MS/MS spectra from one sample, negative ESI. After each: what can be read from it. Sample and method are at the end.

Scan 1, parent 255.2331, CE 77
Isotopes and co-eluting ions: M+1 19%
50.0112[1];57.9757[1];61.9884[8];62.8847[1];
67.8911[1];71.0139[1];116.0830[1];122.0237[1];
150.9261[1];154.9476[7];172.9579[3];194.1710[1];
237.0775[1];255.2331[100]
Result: The ion is C16H31O2-. A better scan would help confirm this. Observed at 4.3 min.

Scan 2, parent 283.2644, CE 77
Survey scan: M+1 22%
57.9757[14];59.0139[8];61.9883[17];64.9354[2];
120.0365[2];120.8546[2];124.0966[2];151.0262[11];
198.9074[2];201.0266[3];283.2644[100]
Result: Best ion formula, uncertain: C18H35O2-. Observed at 4.3 min.

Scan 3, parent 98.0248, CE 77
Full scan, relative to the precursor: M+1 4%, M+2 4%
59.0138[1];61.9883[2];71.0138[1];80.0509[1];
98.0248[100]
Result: Main product ions: 71.0138 C3H3O2-, 59.0138 C2H3O2-. The ion is C4H4NO2-. Observed at 4.3 min.

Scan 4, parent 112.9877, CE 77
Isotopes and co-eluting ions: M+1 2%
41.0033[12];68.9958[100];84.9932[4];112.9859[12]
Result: Likely formula C4H2O4 ([M-H]-, ion C4HO4-). Observed at 4.3 min.

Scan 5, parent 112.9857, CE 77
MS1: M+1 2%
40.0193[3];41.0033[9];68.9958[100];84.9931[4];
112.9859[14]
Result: Likely Trifluoroacetic acid, O=C(O)C(F)(F)F (C2HF3O2, [M-H]-). A better scan would help confirm this. Observed at 4.3 min.
Possible structures for C2HF3O2 [M-H]- (probability): Trifluoroacetic acid, O=C(O)C(F)(F)F, p=78% | something else, p=22%

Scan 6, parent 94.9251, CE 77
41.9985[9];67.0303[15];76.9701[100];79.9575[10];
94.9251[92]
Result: Reads as inorganic or metal-containing ion. Observed at 4.3 min.

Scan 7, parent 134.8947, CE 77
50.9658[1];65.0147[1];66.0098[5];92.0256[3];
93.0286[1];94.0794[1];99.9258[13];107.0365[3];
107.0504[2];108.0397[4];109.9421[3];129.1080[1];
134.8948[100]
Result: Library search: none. Formula: undetermined. The spectrum may be mixed. Observed at 4.3 min.

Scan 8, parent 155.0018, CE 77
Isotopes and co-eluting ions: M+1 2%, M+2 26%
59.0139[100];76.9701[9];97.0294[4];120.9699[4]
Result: Best ion formula, uncertain: C3H7O5S-. A better scan would help confirm this. Observed at 4.4 min.

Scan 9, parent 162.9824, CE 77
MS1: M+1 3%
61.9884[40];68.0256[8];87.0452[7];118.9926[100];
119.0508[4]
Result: Best ion formula, uncertain: C3F5O2-. Observed at 4.4 min.

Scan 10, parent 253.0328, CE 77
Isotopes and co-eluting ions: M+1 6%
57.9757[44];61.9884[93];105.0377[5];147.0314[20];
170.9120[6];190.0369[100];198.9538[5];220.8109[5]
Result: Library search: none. Tentative formulas, best first: C7H13N2O4S2- (72% of fragment height). Observed at 4.4 min.

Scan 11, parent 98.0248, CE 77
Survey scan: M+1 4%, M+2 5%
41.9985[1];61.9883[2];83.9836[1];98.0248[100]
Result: The ion is C4H4NO2-. Observed at 4.4 min.

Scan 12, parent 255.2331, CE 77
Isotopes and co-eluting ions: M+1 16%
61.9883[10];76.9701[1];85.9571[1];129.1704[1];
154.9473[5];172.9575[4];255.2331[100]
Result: The ion is C16H31O2-. A better scan would help confirm this. Observed at 4.4 min.

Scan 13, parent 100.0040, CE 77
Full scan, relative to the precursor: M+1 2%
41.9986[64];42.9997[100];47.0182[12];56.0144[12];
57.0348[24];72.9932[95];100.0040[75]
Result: Fragment formulas: 72.9932 C2HO3-, 56.0144 C2H2NO-, 41.9986 CNO-. Likely formula C3H3NO3 ([M-H]-, ion C3H2NO3-). Observed at 4.4 min.
Possible structures for C3H3NO3 [M-H]- (probability): 4-hydroxy-2H-1,2-oxazol-5-one, O=c1o[nH]cc1O, p=12% | 2,4-Oxazolidinedione, O=C1COC(=O)N1, p=11% | 2-cyano-2-hydroxyacetic acid, N#CC(O)C(=O)O (in silico), p=5% | 1,3-oxazole-4,5-diol, Oc1ncoc1O, p=4% | 3-oxoaziridine-2-carboxylic acid, O=C(O)C1NC1=O, p=4% | something else, p=64%

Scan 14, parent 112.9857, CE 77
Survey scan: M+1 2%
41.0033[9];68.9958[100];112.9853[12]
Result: Likely Trifluoroacetic acid, O=C(O)C(F)(F)F (C2HF3O2, [M-H]-). Observed at 4.4 min.
Possible structures for C2HF3O2 [M-H]- (probability): Trifluoroacetic acid, O=C(O)C(F)(F)F, p=82% | something else, p=18%

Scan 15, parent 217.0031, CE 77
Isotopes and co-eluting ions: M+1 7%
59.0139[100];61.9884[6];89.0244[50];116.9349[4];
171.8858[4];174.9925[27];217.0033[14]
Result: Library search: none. Tentative formulas, best first: C4H11O6P2- (44% of fragment height). Losses from the precursor: C2H2O to 174.9925. By mass alone: 89.0244 C3H5O3-, 59.0139 C2H3O2-. Often a marker: 89.0244 (lactate); isomers are possible. Observed at 4.4 min.

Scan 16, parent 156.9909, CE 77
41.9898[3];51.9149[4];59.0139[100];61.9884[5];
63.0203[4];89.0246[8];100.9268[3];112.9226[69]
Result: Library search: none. Formula: undetermined. Losses from the precursor: H3PO4 to 59.0139. By mass alone: 89.0246 C3H5O3-, 59.0139 C2H3O2-. The spectrum may be mixed. Observed at 4.4 min.

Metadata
Sample origin: Mus musculus
Instrument: Thermo orbitrap exploris 240
Study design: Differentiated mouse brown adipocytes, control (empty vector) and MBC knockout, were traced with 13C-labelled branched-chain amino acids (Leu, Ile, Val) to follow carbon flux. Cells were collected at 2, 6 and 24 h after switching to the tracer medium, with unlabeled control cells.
Preparation in this study: Cells extracted with cold methanol containing D8-Phe, chloroform/water partition, 10-kDa filtration of aqueous phase; HILIC (BEH Amide) Vanquish coupled to Orbitrap Exploris 240, negative mode.
Genotype: control (empty vector)
Treatment: unlabeled BCAA
Material: differentiated brown adipocytes
Sample: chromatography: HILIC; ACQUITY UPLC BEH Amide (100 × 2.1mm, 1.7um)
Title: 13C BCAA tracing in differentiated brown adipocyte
